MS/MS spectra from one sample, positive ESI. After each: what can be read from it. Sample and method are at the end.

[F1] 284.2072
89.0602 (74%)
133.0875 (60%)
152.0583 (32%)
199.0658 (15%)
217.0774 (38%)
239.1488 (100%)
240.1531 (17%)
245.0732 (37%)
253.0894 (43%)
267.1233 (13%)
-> Composition C12H30NO6+; not identified further. A better scan would help confirm this. RT = 45 s

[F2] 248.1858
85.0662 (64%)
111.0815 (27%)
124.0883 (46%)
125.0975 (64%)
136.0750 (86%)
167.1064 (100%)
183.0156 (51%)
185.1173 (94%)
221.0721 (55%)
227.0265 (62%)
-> Tentative composition C12H26NO4+. RT = 52 s

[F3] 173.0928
84.0813 (13%) = C5H10N+
95.0496 (6%) = C6H7O+
97.0652 (5%) = C6H9O+
100.1125 (12%)
112.0760 (100%) = C6H10NO+
113.0600 (5%) = C6H9O2+
113.0805 (8%)
128.1434 (8%)
130.0863 (10%) = C6H12NO2+
149.9403 (5%)
-> Ion C7H13N2O3+, likely [M+H]+ of C7H12N2O3; structure open. RT = 31 s

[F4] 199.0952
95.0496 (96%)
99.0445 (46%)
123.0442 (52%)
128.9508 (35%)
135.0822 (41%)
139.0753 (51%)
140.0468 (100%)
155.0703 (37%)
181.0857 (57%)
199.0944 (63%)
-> Mass differences fit H2O to 181.0857, C2H4O2 to 139.0753. Small ions: 155.0703 C8H11O3+, 123.0442 C7H7O2+, 99.0445 C5H7O2+, 95.0496 C6H7O+. RT = 49 s

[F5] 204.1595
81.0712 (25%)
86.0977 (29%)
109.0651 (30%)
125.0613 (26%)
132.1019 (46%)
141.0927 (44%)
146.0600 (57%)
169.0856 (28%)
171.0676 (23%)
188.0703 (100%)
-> Tentative composition C10H22NO3+. Much of the strong signal is not assigned to this ion. RT = 38 s

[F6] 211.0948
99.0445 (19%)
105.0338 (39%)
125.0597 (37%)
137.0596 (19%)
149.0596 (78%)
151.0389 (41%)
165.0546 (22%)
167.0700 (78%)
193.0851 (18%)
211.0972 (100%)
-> Mass differences fit H2O to 193.0851. Small ions: 125.0597 C7H9O2+, 99.0445 C5H7O2+. RT = 37 s

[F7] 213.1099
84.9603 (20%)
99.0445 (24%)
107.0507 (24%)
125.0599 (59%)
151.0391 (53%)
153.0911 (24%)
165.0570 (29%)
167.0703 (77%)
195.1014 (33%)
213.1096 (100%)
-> Tentative composition C9H18NaO4+. The call may need more than this one scan. Much of the strong signal is not assigned to this ion. RT = 49 s

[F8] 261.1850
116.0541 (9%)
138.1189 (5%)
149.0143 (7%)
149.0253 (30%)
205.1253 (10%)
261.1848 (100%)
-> Tentative composition C17H25O2+. A better scan would help confirm this. RT = 21 s

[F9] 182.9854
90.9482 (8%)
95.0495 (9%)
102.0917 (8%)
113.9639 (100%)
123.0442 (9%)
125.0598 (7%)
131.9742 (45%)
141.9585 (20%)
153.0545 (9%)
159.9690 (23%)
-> Reads as iron adduct ion (FeC5H7N2O2+). A better scan would help confirm this. RT = 33 s

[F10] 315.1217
105.0339 (21%) = C7H5O+
149.0597 (100%) = C9H9O2+
150.0632 (12%)
-> [M+H]+ of C18H18O5; probably Diethylene glycol dibenzoate, O=C(OCCOCCOC(=O)c1ccccc1)c1ccccc1 or a near isomer. RT = 29 s.
Possible structures for C18H18O5 [M+H]+ (probability): Diethylene glycol dibenzoate, O=C(OCCOCCOC(=O)c1ccccc1)c1ccccc1 (42%); something else (58%)

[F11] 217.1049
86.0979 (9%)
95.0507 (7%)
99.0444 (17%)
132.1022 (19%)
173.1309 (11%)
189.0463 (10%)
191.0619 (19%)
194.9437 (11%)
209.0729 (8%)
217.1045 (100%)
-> Tentative composition C9H14N4NaO+. A better scan would help confirm this. RT = 36 s

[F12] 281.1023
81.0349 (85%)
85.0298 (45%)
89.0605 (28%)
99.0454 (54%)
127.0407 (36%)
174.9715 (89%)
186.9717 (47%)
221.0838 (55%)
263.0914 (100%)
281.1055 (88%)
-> Mass differences fit H2O to 263.0914. Small ions: 89.0605 C4H9O2+. Possible markers: 89.0605 (polyethylene glycol unit). RT = 36 s

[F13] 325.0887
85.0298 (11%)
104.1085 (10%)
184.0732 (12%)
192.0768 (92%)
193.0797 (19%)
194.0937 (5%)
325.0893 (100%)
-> Composition C13H18NaO8+; not identified further. This ion alone may not settle the call. RT = 33 s

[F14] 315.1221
105.0350 (19%)
149.0597 (100%) = C9H9O2+
150.0649 (12%)
-> [M+H]+ of C18H18O5; probably Diethylene glycol dibenzoate, O=C(OCCOCCOC(=O)c1ccccc1)c1ccccc1 or a near isomer. RT = 3 s.
Possible structures for C18H18O5 [M+H]+ (probability): Diethylene glycol dibenzoate, O=C(OCCOCCOC(=O)c1ccccc1)c1ccccc1 (42%); something else (58%)

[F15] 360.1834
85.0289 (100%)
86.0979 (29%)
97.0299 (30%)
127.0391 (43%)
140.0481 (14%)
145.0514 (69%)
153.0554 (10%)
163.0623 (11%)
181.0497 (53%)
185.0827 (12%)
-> Small ions: 153.0554 C8H9O3+, 127.0391 C6H7O3+, 85.0289 C4H5O2+. RT = 35 s

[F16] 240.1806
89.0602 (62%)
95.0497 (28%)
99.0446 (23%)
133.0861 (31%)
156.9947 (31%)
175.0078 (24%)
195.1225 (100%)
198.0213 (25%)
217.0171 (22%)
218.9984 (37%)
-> Composition C10H26NO5+; not identified further. A better scan would help confirm this. Much of the strong signal is not assigned to this ion. RT = 41 s

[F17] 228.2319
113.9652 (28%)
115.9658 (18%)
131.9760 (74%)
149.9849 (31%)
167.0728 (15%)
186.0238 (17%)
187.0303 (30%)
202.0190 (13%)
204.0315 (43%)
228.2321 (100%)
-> Tentative composition C14H30NO+. A better scan would help confirm this. Much of the strong signal is not assigned to this ion. RT = 31 s

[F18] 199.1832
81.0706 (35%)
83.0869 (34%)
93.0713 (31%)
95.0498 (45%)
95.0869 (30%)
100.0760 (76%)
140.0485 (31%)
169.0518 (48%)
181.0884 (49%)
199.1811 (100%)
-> Small ions: 81.0706 C6H9+. RT = 4 s

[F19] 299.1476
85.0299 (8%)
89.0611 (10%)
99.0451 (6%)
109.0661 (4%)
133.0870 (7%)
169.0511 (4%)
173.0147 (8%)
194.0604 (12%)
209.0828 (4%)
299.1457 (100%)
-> Tentative composition C13H24NaO6+. A better scan would help confirm this. RT = 36 s

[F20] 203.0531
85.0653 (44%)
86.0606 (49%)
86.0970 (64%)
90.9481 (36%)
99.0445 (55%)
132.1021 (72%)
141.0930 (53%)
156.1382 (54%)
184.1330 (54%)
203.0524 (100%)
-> No confident match or formula. RT = 32 s

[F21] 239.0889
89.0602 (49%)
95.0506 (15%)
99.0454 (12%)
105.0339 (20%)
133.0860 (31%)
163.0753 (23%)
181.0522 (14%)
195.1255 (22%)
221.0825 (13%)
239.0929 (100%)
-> Small ions: 89.0602 C4H9O2+. Possible markers: 89.0602 (polyethylene glycol unit). RT = 47 s

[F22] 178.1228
91.0547 (24%) = C7H7+
97.0652 (23%) = C6H9O+
119.0493 (62%) = C8H7O+
131.9742 (8%)
137.0597 (8%)
141.0909 (13%)
147.0439 (33%)
161.0597 (10%)
172.9527 (14%)
178.1224 (100%) = C11H16NO+ (precursor)
-> Tentative composition C11H16NO+. RT = 32 s

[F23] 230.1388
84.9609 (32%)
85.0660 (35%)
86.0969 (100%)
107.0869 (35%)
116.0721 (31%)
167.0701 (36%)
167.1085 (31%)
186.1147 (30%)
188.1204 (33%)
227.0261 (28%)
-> Composition C11H20NO4+; not identified further. RT = 48 s

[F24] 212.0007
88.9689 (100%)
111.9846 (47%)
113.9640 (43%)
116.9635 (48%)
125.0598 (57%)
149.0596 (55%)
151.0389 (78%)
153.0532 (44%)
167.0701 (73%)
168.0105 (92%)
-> Reads as iron adduct ion (FeC7H10NO3+). RT = 34 s

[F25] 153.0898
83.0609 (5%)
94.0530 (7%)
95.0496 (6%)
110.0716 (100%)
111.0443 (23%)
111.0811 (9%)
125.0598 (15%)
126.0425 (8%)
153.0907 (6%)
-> Ion C9H13O2+, likely [M+H]+ of C9H12O2; structure open. RT = 14 s

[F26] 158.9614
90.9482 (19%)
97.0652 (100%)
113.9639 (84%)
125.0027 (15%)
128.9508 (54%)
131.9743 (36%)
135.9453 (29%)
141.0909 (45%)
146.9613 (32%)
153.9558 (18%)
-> Reads as iron adduct ion (FeC3H5NO3+). RT = 49 s

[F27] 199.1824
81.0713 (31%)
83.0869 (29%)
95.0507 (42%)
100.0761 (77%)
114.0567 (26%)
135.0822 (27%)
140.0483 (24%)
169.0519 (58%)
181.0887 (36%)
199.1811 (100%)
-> Small ions: 100.0761 C5H10NO+. RT = 26 s

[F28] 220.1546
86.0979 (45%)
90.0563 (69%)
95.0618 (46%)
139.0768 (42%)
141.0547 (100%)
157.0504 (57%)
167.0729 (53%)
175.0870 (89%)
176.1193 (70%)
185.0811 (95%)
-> Tentative composition C10H22NO4+. A better scan would help confirm this. Much of the strong signal is not assigned to this ion. RT = 34 s

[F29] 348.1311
85.0295 (14%)
125.0607 (13%)
151.0770 (16%)
153.0566 (38%) = C11H7N+•
185.0835 (100%) = C12H11NO+•
186.0841 (26%)
216.0914 (19%)
234.9912 (12%)
303.1084 (37%) = C14H15N4O4+
348.1298 (56%) = C15H18N5O5+ (precursor)
-> [M+H]+ of C15H17N5O5; probably Kinetin Riboside, OCC1OC(n2cnc3c(NCc4ccco4)ncnc32)C(O)C1O or a near isomer. A better scan would help confirm this. RT = 36 s.
Possible structures for C15H17N5O5 [M+H]+ (probability): Kinetin Riboside, OCC1OC(n2cnc3c(NCc4ccco4)ncnc32)C(O)C1O (38%); something else (62%)

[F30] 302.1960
81.0711 (5%)
84.0820 (5%)
102.0917 (100%) = C5H12NO+
103.0959 (6%)
123.0440 (10%) = C7H7O2+
123.1170 (27%) = C9H15+
137.0598 (34%) = C8H9O2+
147.0458 (6%)
151.0389 (24%) = C8H7O3+
302.1959 (72%) = C15H28NO5+ (precursor)
-> Likely CC1(C)CC(OC(=O)CCC(=O)O)CC(C)(C)N1CCO (C15H27NO5, [M+H]+). RT = 42 s.
Possible structures for C15H27NO5 [M+H]+ (probability): CC1(C)CC(OC(=O)CCC(=O)O)CC(C)(C)N1CCO (70%); something else (30%)

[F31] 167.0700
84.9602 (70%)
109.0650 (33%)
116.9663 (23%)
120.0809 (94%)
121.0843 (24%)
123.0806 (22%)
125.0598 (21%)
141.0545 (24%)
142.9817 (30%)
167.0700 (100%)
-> Mass differences fit C2H2O to 125.0598. Small ions: 125.0598 C7H9O2+, 109.0650 C7H9O+. RT = 40 s

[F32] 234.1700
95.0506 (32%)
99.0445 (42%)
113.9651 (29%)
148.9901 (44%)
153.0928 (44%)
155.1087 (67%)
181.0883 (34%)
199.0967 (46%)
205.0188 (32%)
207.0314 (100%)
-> Tentative composition C11H24NO4+. A better scan would help confirm this. Much of the strong signal is not assigned to this ion. RT = 40 s

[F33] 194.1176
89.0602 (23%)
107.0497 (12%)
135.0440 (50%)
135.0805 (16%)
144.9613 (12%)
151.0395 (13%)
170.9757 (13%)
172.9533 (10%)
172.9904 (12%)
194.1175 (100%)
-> Composition C11H16NO2+; not identified further. RT = 44 s

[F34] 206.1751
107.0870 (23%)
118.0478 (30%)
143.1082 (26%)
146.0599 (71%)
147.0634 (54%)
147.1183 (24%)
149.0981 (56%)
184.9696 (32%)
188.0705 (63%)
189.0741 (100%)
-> Tentative composition C10H24NO3+. Much of the strong signal is not assigned to this ion. RT = 55 s

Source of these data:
Listed for the study as a whole: Homo sapiens, environmental samples
Mass spectrometer: Orbitrap (Q-Exactive)
Study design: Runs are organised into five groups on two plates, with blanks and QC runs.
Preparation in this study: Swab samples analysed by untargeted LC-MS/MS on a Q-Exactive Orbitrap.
Material: swab
MassIVE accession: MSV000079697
